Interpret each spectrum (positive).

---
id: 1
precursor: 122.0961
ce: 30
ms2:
  53.0391: 1
  67.0547: 2  # C5H7+ (loss of C3H5N)
  79.0545: 6  # C6H7+ (loss of C2H5N)
  80.0498: 27  # C5H6N+ (loss of C3H6)
  81.0702: 4  # C6H9+ (loss of C2H3N)
  94.0655: 2  # C6H8N+ (loss of C2H4)
  95.0493: 13
  95.0857: 2  # C7H11+ (loss of HCN)
  96.0445: 9
  105.0335: 6
  105.0447: 1
  106.0288: 3
  107.0727: 1
  112.0392: 1
  122.0962: 100  # C8H12N+ precursor
Interpretation: Likely formula C8H11N ([M+H]+, ion C8H12N+). Confidence 0.89. Retention 9.2 min.

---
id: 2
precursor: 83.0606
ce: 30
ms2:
  53.0028: 19
  53.9980: 4
  55.0548: 24
  56.0501: 100  # C3H6N+ (loss of HCN)
  80.0349: 3
  83.0605: 7  # C4H7N2+ precursor
Interpretation: Likely formula C4H6N2 ([M+H]+, ion C4H7N2+). Confidence 0.73. Retention 9.2 min.
Ranked candidates for C4H6N2 [M+H]+: 0.23 Fomepizole, Cc1cn[nH]c1; 0.06 4-methylimidazole, Cc1cnc[nH]1; 0.05 1-Methylimidazole, Cn1ccnc1; 0.04 2-Methylimidazole, Cc1ncc[nH]1; 0.62 something else

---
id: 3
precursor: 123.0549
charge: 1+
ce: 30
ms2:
  67.0547: 1  # C5H7+ (loss of CN2O)
  68.0500: 1  # C4H6N+ (loss of C2HNO)
  79.0544: 1
  80.0498: 13  # C5H6N+ (loss of HNCO)
  81.0532: 1
  81.0702: 1
  95.0493: 6
  95.0856: 1
  96.0445: 7  # C5H6NO+ (loss of HCN)
  106.0289: 1  # C6H4NO+ (loss of NH3)
  112.0392: 2
  123.0550: 100  # C6H7N2O+ precursor
Interpretation: Tentatively Nicotinamide, NC(=O)c1cccnc1 (C6H6N2O, [M+H]+). Confidence 0.57. Retention 9.2 min.
Ranked candidates for C6H6N2O [M+H]+: 0.57 Nicotinamide, NC(=O)c1cccnc1; 0.43 something else

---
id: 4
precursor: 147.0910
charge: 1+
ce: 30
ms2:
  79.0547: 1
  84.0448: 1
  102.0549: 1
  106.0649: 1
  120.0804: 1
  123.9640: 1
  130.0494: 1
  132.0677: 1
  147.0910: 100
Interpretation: Tentative composition C9H11N2+. Retention 9.2 min.

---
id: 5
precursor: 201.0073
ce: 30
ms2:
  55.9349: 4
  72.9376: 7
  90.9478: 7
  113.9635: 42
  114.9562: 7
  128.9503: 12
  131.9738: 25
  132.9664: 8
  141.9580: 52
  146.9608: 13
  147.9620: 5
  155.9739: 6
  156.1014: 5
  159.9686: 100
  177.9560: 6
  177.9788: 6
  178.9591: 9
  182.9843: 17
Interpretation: Reads as inorganic or metal-containing ion. Confidence 0.80. Retention 9.2 min.

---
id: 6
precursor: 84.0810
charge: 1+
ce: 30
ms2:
  53.0028: 13
  56.0501: 100  # C3H6N+ (loss of C2H4)
  57.0341: 5
  57.9392: 3
  63.9242: 3
  67.0546: 14  # C5H7+ (loss of NH3)
  84.0810: 21  # C5H10N+ precursor
Interpretation: Likely formula C5H9N ([M+H]+, ion C5H10N+). Confidence 0.71. Retention 9.2 min.
Ranked candidates for C5H9N [M+H]+: 0.31 Pentanenitrile, CCCCC#N; 0.04 2-methyl-3-methylideneazetidine, C=C1CNC1C; 0.65 something else

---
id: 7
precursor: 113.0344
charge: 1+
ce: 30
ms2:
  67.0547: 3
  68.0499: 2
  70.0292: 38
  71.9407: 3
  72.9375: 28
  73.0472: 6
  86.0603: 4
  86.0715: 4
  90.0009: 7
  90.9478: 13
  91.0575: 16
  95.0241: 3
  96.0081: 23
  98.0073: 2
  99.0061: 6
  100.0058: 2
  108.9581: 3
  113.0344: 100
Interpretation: Tentatively Uracil, O=c1cc[nH]c(=O)[nH]1 (C4H4N2O2, [M+H]+). Retention 9.2 min.

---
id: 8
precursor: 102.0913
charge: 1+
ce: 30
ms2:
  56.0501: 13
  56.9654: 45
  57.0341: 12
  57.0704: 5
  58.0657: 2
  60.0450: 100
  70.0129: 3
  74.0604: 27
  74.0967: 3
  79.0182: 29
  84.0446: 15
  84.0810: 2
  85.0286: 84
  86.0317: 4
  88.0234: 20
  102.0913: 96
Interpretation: Ion formula C5H12NO+; adduct and structure open. The spectrum may be mixed. Retention 9.2 min.

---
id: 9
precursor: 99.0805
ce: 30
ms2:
  53.0392: 3
  55.0185: 6  # C3H3O+ (loss of C3H8)
  55.0548: 14  # C4H7+ (loss of C2H4O)
  57.0341: 4  # C3H5O+ (loss of C3H6)
  58.0657: 5
  71.0496: 4  # C4H7O+ (loss of C2H4)
  72.0448: 6
  72.0812: 2
  79.0546: 22
  81.0702: 100  # C6H9+ (loss of H2O)
  82.0289: 3
  82.0734: 6
  83.0130: 10
  87.0042: 2
  88.0044: 6
  97.0096: 4
  99.0805: 22  # C6H11O+ precursor
Interpretation: Likely formula C6H10O ([M+H]+, ion C6H11O+). Confidence 0.78. The spectrum may be mixed. Retention 9.2 min.
Ranked candidates for C6H10O [M+H]+: 0.25 Cyclohexanone, O=C1CCCCC1; 0.08 3-methylcyclopentanone, CC1CCC(=O)C1; 0.07 4-hexen-3-one, CC=CC(=O)CC; 0.60 something else

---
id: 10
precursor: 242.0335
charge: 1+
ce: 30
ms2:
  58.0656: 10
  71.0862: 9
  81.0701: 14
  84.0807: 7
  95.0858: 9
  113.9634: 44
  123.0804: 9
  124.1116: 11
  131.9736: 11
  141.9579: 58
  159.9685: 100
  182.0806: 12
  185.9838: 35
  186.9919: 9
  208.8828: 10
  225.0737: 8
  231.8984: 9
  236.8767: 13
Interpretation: Reads as inorganic or metal-containing ion. This scan alone may not settle the call. Confidence 0.78. Retention 9.2 min.

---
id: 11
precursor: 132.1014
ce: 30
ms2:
  69.0703: 5  # C5H9+ (loss of CH5NO2)
  84.0446: 9  # C4H6NO+ (loss of C2H8O)
  86.0487: 3
  86.0601: 3
  86.0967: 100  # C5H12N+ (loss of CH2O2)
  87.0442: 3
  87.1000: 6
  90.0551: 17  # C3H8NO2+ (loss of C3H6)
  90.9032: 8
  105.0697: 12
  132.1012: 10  # C6H14NO2+ precursor
Interpretation: Tentatively Leucine, CC(C)CC(N)C(=O)O or a related isomer (C6H13NO2, [M+H]+). Confidence 0.67. The spectrum may be mixed. Retention 9.2 min.
Ranked candidates for C6H13NO2 [M+H]+: 0.67 Leucine, CC(C)CC(N)C(=O)O; 0.05 Isoleucine, CCC(C)C(N)C(=O)O; 0.28 something else

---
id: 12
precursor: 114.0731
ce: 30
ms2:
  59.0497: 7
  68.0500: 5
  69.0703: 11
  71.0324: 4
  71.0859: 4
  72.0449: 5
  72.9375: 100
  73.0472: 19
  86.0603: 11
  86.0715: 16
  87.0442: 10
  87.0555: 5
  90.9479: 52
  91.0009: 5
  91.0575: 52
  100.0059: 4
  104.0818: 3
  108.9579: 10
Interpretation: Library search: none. No confident formula. The spectrum may be mixed. Retention 9.2 min.

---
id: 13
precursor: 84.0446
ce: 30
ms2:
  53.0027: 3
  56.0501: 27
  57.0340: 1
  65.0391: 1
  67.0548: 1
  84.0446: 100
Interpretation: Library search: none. No confident formula. Mass differences fit CO to 56.0501. The spectrum may be mixed. Retention 9.2 min.

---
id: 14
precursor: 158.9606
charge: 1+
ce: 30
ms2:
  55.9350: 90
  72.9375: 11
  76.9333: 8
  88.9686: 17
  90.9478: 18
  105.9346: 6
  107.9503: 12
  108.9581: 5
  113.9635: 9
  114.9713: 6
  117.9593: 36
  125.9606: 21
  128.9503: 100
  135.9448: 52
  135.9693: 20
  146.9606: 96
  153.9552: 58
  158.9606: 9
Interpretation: Reads as inorganic or metal-containing ion. Confidence 0.80. Retention 9.2 min.

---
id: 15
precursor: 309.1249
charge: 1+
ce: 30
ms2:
  59.0609: 8  # C2H7N2+
  87.0265: 3
  91.0544: 7  # C7H7+ benzyl/tropylium
  100.0393: 12  # C4H6NO2+
  104.0528: 2
  128.0524: 57  # C6H10NS+ (loss of C9H11NO3)
  129.0563: 2
  136.0751: 14  # C8H10NO+ (piece *NC(=O)Cc1ccccc1)
  146.0628: 7  # C6H12NOS+ (loss of C9H9NO2)
  164.0521: 3
  174.0576: 100  # C7H12NO2S+ (piece *CC1NC(C(=O)O)C(C)(C)S1)
  175.0611: 6
  177.1014: 14  # C10H13N2O+ (loss of C5H8O2S)
  263.1199: 17
  264.1227: 2
  309.1250: 73  # C15H21N2O3S+ precursor
Interpretation: Likely benzylpenilloic acid, CC1(C)SC(CNC(=O)Cc2ccccc2)NC1C(=O)O (C15H20N2O3S, [M+H]+). Class: Carboxylic acids and derivatives. Confidence 0.78. Retention 9.2 min.
Ranked candidates for C15H20N2O3S [M+H]+: 0.78 benzylpenilloic acid, CC1(C)SC(CNC(=O)Cc2ccccc2)NC1C(=O)O; 0.22 something else

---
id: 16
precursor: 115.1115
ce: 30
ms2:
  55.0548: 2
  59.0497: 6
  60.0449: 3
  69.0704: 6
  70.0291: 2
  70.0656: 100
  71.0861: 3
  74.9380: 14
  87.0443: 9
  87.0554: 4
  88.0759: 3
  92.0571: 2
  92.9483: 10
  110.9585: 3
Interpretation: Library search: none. No confident formula. Fragments with one fitting formula: 70.0656 C4H8N+, 69.0704 C5H9+. Retention 9.2 min.

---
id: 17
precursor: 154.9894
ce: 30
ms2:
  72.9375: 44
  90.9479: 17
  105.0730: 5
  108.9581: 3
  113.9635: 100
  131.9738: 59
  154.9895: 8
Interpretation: Reads as inorganic or metal-containing ion. Confidence 0.80. Retention 9.2 min.

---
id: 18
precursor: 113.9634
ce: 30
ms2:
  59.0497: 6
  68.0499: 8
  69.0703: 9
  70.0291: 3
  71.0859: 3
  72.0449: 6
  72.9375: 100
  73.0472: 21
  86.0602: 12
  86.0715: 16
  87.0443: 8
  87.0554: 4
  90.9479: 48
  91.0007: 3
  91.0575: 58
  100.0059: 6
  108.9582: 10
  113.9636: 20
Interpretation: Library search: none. No confident formula. The spectrum may be mixed. Retention 9.2 min.

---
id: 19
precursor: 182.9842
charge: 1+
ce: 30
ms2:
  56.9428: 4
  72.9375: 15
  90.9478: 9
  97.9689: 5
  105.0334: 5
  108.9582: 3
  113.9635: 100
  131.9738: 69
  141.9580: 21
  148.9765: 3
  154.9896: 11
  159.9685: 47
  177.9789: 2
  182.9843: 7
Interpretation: Reads as inorganic or metal-containing ion. Confidence 0.80. Retention 9.2 min.

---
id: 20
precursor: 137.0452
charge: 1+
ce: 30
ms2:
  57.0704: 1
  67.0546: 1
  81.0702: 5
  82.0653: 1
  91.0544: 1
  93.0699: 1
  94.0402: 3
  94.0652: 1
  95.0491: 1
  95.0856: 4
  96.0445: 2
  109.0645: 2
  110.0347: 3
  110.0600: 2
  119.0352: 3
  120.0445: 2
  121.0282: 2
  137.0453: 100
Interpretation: Ion formula C5H5N4O+; adduct and structure open. Retention 9.2 min.

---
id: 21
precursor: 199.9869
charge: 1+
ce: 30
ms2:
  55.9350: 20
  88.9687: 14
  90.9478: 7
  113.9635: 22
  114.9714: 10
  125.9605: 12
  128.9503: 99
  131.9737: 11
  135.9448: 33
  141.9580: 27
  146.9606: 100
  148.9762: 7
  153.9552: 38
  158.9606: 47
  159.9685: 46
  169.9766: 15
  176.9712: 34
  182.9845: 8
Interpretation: Reads as inorganic or metal-containing ion. Confidence 0.80. Retention 9.2 min.

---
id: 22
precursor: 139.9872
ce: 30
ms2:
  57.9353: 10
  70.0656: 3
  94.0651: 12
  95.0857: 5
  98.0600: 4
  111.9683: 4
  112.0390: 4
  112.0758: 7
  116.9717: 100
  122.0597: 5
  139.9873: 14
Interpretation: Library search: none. No confident formula. Retention 9.2 min.

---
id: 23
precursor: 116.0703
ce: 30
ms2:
  60.0449: 3
  70.0656: 100  # C4H8N+ (loss of CH2O2)
  71.0689: 3
  72.0447: 2
  74.9379: 15
  88.0758: 2
  92.9483: 9
  98.0601: 2
  116.0704: 28  # C5H10NO2+ precursor
Interpretation: Tentatively Proline, O=C(O)C1CCCN1 (C5H9NO2, [M+H]+). Class: Carboxylic acids and derivatives. Confidence 0.61. Retention 9.2 min.
Ranked candidates for C5H9NO2 [M+H]+: 0.61 Proline, O=C(O)C1CCCN1; 0.03 2-(prop-1-enylamino)acetic acid, CC=CNCC(=O)O; 0.36 something else

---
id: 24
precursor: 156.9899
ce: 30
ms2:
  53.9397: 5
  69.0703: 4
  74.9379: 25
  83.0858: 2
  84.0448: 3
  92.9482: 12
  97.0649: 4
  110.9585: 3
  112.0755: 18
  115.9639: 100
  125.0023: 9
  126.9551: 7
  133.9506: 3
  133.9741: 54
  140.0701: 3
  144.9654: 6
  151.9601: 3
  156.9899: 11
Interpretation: Reads as inorganic or metal-containing ion. Confidence 0.80. Retention 9.2 min.

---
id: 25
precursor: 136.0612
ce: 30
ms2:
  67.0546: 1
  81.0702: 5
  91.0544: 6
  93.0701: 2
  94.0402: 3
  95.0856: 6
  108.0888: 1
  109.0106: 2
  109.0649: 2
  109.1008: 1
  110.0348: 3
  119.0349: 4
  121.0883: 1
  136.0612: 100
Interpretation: Ion formula C5H6N5+; adduct and structure open. Possibly formed in the source. The spectrum may be mixed. Retention 9.2 min.

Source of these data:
Sample origin: Homo sapiens
Time: 72 h pyruvate deprivation
Strain: RKO
Treatment: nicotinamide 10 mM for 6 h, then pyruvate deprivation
Genotype: SIRT3 knockdown (shSIRT3)
Method: positive mode, HSS T3 reversed phase
Material: colorectal cancer cells
Title: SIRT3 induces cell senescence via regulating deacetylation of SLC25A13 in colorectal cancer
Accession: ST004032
